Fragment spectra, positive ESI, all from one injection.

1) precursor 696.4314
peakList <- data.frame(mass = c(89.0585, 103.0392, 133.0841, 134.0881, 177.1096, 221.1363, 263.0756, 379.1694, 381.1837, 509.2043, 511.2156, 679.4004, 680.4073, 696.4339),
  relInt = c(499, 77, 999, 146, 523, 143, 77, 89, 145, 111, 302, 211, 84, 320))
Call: [M+NH4]+ of C30H62O16, probably HO-PEG15-OH, OCCOCCOCCOCCOCCOCCOCCOCCOCCOCCOCCOCCOCCOCCOCCO. A better scan would help confirm this. (p = 0.77). Retention 3.6 min.
Peaks:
  m/z 89.0585 C4H9O2+
  m/z 103.0392 C4H7O3+
  m/z 133.0841 C6H13O3+
  m/z 221.1363 C10H21O5+
  m/z 263.0756 C10H15O8+
  m/z 680.4073 C29H62NO16+ loss of CH4
  m/z 696.4339 C30H66NO16+ precursor
Ranked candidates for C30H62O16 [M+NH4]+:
  HO-PEG15-OH, OCCOCCOCCOCCOCCOCCOCCOCCOCCOCCOCCOCCOCCOCCOCCO 77%
  none of these 23%

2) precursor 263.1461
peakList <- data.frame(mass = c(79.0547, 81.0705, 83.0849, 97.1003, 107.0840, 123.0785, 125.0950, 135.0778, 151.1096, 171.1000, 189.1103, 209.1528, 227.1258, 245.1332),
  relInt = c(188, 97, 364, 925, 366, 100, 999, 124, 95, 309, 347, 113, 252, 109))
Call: Probably MG 9:1;O2, C12H22O6, as [M+H]+. (p = 0.76). Retention 3.4 min.
Peaks:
  m/z 79.0547 C6H7+
  m/z 81.0705 C6H9+
  m/z 83.0849 C6H11+
  m/z 97.1003 C7H13+
  m/z 107.0840 C8H11+
  m/z 123.0785 C8H11O+
  m/z 125.0950 C8H13O+
  m/z 151.1096 C10H15O+
  m/z 171.1000 C9H15O3+ loss of C3H8O3
  m/z 189.1103 C9H17O4+ loss of C3H6O2
  m/z 227.1258 C12H19O4+ loss of 2 H2O

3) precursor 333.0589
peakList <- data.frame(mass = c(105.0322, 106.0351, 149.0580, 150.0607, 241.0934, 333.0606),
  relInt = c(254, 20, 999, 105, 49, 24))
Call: [M+Na]+ of C12H14N4O4S, probably Sulfadimethoxine, COc1cc(NS(=O)(=O)c2ccc(N)cc2)nc(OC)n1. Class: Benzene and substituted derivatives. Another ion of the same compound would help confirm this. (p = 0.73). Retention 3.9 min.

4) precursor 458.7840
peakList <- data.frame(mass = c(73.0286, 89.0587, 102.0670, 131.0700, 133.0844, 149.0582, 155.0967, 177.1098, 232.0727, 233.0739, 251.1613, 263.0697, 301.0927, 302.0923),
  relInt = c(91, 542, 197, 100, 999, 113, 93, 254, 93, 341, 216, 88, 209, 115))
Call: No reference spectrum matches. No formula scored well. By mass alone: 89.0587 C4H9O2+, 73.0286 C3H5O2+. Commonly read as 89.0587 (polyethylene glycol unit), though other structures fit. Retention 3.8 min.

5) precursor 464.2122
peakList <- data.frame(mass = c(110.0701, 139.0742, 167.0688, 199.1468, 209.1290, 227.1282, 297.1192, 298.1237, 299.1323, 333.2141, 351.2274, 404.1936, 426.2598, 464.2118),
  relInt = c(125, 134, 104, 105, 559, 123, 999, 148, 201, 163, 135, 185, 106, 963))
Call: Best ion formula, uncertain: C26H30N3O5+. A better scan would help confirm this. Retention 4.3 min.

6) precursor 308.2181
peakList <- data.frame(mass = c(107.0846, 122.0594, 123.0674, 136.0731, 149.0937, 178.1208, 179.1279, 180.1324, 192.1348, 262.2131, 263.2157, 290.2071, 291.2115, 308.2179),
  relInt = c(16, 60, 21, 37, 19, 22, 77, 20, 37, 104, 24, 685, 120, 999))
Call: The ion is C18H30NO3+. A better scan would help confirm this. Retention 4.2 min.

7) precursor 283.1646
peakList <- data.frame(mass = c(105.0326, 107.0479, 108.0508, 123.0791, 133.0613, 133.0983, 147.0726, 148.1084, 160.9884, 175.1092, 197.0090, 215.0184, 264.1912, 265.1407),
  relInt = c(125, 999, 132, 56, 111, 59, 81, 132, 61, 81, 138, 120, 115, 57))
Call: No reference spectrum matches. Tentative formulas, best first: C14H23N2O4+, score 0.23. Retention 4.1 min.

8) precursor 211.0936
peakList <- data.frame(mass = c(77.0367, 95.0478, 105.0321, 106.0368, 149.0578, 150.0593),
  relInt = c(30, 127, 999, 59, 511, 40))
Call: [M+H]+ of C11H14O4, probably 2-(2-Hydroxyethoxy)ethyl benzoate, O=C(OCCOCCO)c1ccccc1. Class: Benzene and substituted derivatives. (p = 0.75). Retention 4.1 min.
Peaks:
  m/z 95.0478 C6H7O+
  m/z 105.0321 C7H5O+ benzoyl
  m/z 149.0578 C9H9O2+ loss of C2H6O2
Ranked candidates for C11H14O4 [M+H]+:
  2-(2-Hydroxyethoxy)ethyl benzoate, O=C(OCCOCCO)c1ccccc1 75%
  none of these 25%

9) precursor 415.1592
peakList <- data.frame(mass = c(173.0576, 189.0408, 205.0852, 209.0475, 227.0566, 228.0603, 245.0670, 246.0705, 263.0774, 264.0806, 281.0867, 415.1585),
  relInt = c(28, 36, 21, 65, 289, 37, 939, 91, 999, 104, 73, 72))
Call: Best ion formula, uncertain: C19H27O10+. May be an in-source fragment. (p = 0.50). Retention 3.5 min.
Peaks:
  m/z 227.0566 C10H11O6+
  m/z 245.0670 C10H13O7+
  m/z 263.0774 C10H15O8+
  m/z 281.0867 C10H17O9+
  m/z 415.1585 C19H27O10+ precursor

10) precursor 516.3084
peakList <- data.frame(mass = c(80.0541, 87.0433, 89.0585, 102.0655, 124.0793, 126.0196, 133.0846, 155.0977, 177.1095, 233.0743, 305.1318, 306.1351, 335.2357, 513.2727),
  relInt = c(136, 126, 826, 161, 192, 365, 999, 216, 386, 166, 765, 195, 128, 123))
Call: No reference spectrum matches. No formula scored well. By mass alone: 89.0585 C4H9O2+, 87.0433 C4H7O2+. Commonly read as 89.0585 (polyethylene glycol unit), though other structures fit. Retention 3.9 min.

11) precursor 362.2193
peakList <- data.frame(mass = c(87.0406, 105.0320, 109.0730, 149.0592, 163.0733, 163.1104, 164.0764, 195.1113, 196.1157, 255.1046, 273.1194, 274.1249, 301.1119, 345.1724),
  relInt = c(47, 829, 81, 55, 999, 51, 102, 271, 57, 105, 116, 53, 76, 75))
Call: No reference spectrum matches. Tentative formulas, best first: C17H32NO7+, score 0.12. Retention 3.6 min.

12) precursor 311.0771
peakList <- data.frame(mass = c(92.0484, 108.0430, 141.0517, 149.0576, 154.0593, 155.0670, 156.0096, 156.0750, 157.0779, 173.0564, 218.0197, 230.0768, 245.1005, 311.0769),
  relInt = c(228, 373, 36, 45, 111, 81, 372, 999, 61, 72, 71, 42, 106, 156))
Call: [M+H]+ of C12H14N4O4S, probably Sulfadimethoxine, COc1cc(NS(=O)(=O)c2ccc(N)cc2)nc(OC)n1. (p = 0.79). Retention 3.9 min.
Peaks:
  m/z 92.0484 C6H6N+
  m/z 154.0593 C6H8N3O2+
  m/z 156.0750 C6H10N3O2+
  m/z 173.0564 C6H9N2O4+
  m/z 245.1005 C12H13N4O2+ loss of H2O2S
  m/z 311.0769 C12H15N4O4S+ precursor
Ranked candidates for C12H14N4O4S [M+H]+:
  Sulfadimethoxine, COc1cc(NS(=O)(=O)c2ccc(N)cc2)nc(OC)n1 79%
  sulphamoprine, COc1cc(OC)nc(NS(=O)(=O)c2ccc(N)cc2)n1 9%
  Sulfadoxine, COc1ncnc(NS(=O)(=O)c2ccc(N)cc2)c1OC 5%
  none of these 7%

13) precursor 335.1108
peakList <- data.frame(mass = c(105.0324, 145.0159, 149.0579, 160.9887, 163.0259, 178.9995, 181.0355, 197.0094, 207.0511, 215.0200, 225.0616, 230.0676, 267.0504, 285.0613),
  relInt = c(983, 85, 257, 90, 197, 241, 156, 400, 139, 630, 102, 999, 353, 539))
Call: Reads as metal adduct ion. (p = 0.52). Retention 3.7 min.

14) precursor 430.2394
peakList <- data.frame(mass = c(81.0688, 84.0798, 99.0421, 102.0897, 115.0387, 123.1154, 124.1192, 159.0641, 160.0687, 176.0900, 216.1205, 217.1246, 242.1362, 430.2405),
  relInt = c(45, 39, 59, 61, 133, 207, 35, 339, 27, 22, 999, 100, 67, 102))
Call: [M+H]+ of C21H35NO8, probably COC(=O)CCC(=O)OCCN1C(C)(C)CC(OC(=O)CCC(=O)OC)CC1(C)C. Class: Carboxylic acids and derivatives. (p = 0.78). Retention 3.4 min.
Peaks:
  m/z 81.0688 C6H9+
  m/z 99.0421 C5H7O2+
  m/z 102.0897 C5H12NO+
  m/z 115.0387 C5H7O3+
  m/z 123.1154 C9H15+
  m/z 159.0641 C7H11O4+
  m/z 216.1205 C10H18NO4+
  m/z 242.1362 C12H20NO4+
  m/z 430.2405 C21H36NO8+ precursor
Ranked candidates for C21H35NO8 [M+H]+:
  COC(=O)CCC(=O)OCCN1C(C)(C)CC(OC(=O)CCC(=O)OC)CC1(C)C 78%
  none of these 22%

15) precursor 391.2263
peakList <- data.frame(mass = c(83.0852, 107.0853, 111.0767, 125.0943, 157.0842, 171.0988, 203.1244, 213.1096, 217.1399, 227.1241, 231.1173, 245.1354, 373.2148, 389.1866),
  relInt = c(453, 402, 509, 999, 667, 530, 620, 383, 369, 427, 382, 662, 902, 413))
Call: [M+H]+ of C20H32F2O5; probably Lubiprostone, CCCCC(F)(F)C1(O)CCC2C(CC(=O)C2CCCCCCC(=O)O)O1 or a near isomer. A better scan would help confirm this. (p = 0.85). Retention 4.4 min.
Peaks:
  m/z 83.0852 C6H11+
  m/z 125.0943 C8H13O+
  m/z 157.0842 C8H13O3+
  m/z 171.0988 C10H13F2+
  m/z 217.1399 C12H19F2O+
  m/z 227.1241 C13H17F2O+
  m/z 231.1173 C12H17F2O2+
  m/z 373.2148 C20H31F2O4+ loss of H2O
Ranked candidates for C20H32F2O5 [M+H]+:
  Lubiprostone, CCCCC(F)(F)C1(O)CCC2C(CC(=O)C2CCCCCCC(=O)O)O1 11%
  none of these 89%

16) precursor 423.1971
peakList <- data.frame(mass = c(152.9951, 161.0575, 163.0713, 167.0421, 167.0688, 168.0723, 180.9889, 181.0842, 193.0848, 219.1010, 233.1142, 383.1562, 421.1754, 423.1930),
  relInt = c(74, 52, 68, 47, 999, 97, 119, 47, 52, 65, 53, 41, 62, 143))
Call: [M+H]+ of C22H30O8; best candidate, uncertain: 5,5'-Dimethoxysecoisolariciresinol, COc1cc(CC(CO)C(CO)Cc2cc(OC)c(O)c(OC)c2)cc(OC)c1O. A better scan would help confirm this. (p = 0.53). Retention 3.5 min.
Peaks:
  m/z 167.0688 C9H11O3+
  m/z 181.0842 C10H13O3+
  m/z 193.0848 C11H13O3+
  m/z 219.1010 C13H15O3+
  m/z 233.1142 C14H17O3+
Ranked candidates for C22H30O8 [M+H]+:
  5,5'-Dimethoxysecoisolariciresinol, COc1cc(CC(CO)C(CO)Cc2cc(OC)c(O)c(OC)c2)cc(OC)c1O 53%
  COc1cc(CC(O)C(O)CC(O)CCc2cc(OC)c(O)c(OC)c2)ccc1O 3%
  none of these 44%

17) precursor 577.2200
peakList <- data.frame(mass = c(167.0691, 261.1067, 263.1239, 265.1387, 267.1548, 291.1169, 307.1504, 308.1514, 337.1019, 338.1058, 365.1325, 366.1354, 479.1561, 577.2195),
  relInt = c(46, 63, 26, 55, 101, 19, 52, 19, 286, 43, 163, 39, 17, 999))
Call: [M+Na]+ of C27H38O12; a weak lead is Ssioriside, COc1cc(CC(CO)C(COC2OCC(O)C(O)C2O)Cc2cc(OC)c(O)c(OC)c2)cc(OC)c1O or something close to it. Another ion of the same compound would help confirm this. (p = 0.51). Retention 3.5 min.
Peaks:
  m/z 261.1067 C13H18NaO4+
  m/z 263.1239 C13H20NaO4+
  m/z 265.1387 C13H22NaO4+
  m/z 267.1548 C13H24NaO4+
  m/z 337.1019 C18H18NaO5+
  m/z 365.1325 C20H22NaO5+
  m/z 577.2195 C27H38NaO12+ precursor

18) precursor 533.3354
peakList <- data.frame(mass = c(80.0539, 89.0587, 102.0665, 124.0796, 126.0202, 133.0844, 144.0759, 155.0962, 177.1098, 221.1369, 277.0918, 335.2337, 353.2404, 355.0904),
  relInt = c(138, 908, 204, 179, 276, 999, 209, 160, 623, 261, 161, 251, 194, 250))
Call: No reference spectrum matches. No formula scored well. By mass alone: 89.0587 C4H9O2+. Commonly read as 89.0587 (polyethylene glycol unit), though other structures fit. Retention 4.0 min.

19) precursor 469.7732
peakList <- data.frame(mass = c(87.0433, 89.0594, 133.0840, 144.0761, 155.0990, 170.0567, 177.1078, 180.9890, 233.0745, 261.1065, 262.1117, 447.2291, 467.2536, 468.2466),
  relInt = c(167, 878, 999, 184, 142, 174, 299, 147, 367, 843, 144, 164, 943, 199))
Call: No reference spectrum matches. No formula scored well. By mass alone: 89.0594 C4H9O2+, 87.0433 C4H7O2+. Commonly read as 89.0594 (polyethylene glycol unit), though other structures fit. Retention 3.8 min.

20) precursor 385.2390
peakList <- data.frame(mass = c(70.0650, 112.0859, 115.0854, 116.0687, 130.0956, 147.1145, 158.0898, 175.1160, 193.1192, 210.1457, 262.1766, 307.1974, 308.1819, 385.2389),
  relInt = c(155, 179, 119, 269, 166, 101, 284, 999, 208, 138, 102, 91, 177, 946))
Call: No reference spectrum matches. No formula scored well. By mass alone: 130.0956 C5H12N3O+, 116.0687 C5H10NO2+, 115.0854 C5H11N2O+, 70.0650 C4H8N+. Commonly read as 70.0650 (proline immonium), though other structures fit. Retention 4.2 min.

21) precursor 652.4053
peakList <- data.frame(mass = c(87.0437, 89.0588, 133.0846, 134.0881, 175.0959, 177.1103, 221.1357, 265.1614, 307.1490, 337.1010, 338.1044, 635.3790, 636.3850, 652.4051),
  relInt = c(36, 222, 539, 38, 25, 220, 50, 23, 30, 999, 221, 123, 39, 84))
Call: Best ion formula, uncertain: C28H62NO15+. Retention 3.5 min.

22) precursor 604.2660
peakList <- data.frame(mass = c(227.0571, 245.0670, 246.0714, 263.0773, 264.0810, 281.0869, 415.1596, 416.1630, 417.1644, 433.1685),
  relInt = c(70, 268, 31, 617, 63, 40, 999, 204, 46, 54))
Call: Best ion formula, uncertain: C30H39N5NaO7+. Another ion of the same compound would help confirm this. (p = 0.70). Retention 3.6 min.

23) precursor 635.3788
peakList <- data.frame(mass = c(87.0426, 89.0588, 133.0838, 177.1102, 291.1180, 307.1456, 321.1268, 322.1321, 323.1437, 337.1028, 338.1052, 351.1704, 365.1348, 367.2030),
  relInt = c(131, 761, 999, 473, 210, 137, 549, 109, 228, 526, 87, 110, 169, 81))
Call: Best ion formula, uncertain: C28H59O15+. A better scan would help confirm this. Retention 3.5 min.

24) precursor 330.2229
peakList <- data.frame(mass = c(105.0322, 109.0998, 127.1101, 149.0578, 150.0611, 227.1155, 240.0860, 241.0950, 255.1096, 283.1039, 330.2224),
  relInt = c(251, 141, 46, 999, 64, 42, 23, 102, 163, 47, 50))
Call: Best ion formula, uncertain: C17H32NO5+. A better scan would help confirm this. (p = 0.60). Retention 3.9 min.
Peaks:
  m/z 105.0322 C7H5O+
  m/z 109.0998 C8H13+
  m/z 127.1101 C8H15O+
  m/z 149.0578 C9H9O2+

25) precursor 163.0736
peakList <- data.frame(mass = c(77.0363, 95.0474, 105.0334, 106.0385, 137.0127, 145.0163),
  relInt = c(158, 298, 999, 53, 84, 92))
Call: Ion C10H11O2+, likely [M+H]+ of C10H10O2; structure open. A better scan would help confirm this. (p = 0.86). Retention 3.7 min.
Peaks:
  m/z 95.0474 C6H7O+ loss of C4H4O
  m/z 105.0334 C7H5O+ loss of C3H6O
Ranked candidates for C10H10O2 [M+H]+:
  Benzoylacetone, CC(=O)CC(=O)c1ccccc1 35%
  Allyl benzoate, C=CCOC(=O)c1ccccc1 14%
  cyclopropyl benzoate, O=C(OC1CC1)c1ccccc1 10%
  none of these 41%

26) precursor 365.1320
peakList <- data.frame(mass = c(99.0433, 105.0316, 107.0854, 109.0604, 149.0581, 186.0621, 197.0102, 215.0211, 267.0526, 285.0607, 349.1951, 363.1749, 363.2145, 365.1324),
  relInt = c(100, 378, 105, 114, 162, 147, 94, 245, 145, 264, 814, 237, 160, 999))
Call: Best ion formula, uncertain: C20H22NaO5+. A better scan would help confirm this. Retention 3.8 min.

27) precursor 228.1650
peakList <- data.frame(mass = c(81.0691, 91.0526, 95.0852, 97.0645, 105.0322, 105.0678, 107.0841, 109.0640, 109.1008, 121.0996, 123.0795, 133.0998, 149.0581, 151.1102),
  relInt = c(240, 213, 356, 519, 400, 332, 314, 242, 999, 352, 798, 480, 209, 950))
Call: Ion C13H23O3+, likely [M+H]+ of C13H22O3; structure open. The selected precursor is its M+1 isotope peak. (p = 0.74). Retention 3.4 min.

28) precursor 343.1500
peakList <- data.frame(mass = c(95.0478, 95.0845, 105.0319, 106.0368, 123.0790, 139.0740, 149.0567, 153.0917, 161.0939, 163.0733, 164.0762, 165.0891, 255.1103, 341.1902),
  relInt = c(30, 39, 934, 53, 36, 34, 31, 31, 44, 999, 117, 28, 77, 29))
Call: [M+H]+ of C20H22O5; probably Di(propylene glycol) dibenzoate, CC(COCC(C)OC(=O)c1ccccc1)OC(=O)c1ccccc1 or a near isomer. A better scan would help confirm this. (p = 0.71). Retention 4.0 min.
Peaks:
  m/z 105.0319 C7H5O+
  m/z 163.0733 C10H11O2+
Ranked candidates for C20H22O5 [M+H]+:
  Di(propylene glycol) dibenzoate, CC(COCC(C)OC(=O)c1ccccc1)OC(=O)c1ccccc1 40%
  2-(2-benzoyloxypropoxy)propyl benzoate, CC(COC(=O)c1ccccc1)OCC(C)OC(=O)c1ccccc1 23%
  3-(3-benzoyloxypropoxy)propyl benzoate, O=C(OCCCOCCCOC(=O)c1ccccc1)c1ccccc1 12%
  3-(2-benzoyloxypropoxy)propyl benzoate, CC(COCCCOC(=O)c1ccccc1)OC(=O)c1ccccc1 3%
  none of these 22%

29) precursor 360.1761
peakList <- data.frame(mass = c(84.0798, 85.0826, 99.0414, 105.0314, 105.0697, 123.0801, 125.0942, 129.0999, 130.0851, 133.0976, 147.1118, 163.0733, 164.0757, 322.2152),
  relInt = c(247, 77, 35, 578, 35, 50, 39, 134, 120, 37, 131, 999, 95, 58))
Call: Best ion formula, uncertain: C20H26NO5+. A better scan would help confirm this. (p = 0.78). Retention 4.1 min.
Peaks:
  m/z 84.0798 C5H10N+
  m/z 123.0801 C8H11O+
  m/z 130.0851 C6H12NO2+
  m/z 163.0733 C10H11O2+
Ranked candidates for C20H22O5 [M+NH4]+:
  Di(propylene glycol) dibenzoate, CC(COCC(C)OC(=O)c1ccccc1)OC(=O)c1ccccc1 30%
  2-(2-benzoyloxypropoxy)propyl benzoate, CC(COC(=O)c1ccccc1)OCC(C)OC(=O)c1ccccc1 6%
  3-(2-benzoyloxypropoxy)propyl benzoate, CC(COCCCOC(=O)c1ccccc1)OC(=O)c1ccccc1 5%
  2-(1-benzoyloxypropan-2-yloxy)propyl benzoate, CC(COC(=O)c1ccccc1)OC(C)COC(=O)c1ccccc1 3%
  none of these 56%

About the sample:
Organism or sample type: Homo sapiens
Acquired on: maXis
Preparation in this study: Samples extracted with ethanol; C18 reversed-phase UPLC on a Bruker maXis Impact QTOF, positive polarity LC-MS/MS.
Material: feces
Clinical group: healthy late preterm infant
Method: C18 RP-UPLC maXis Impact positive mode
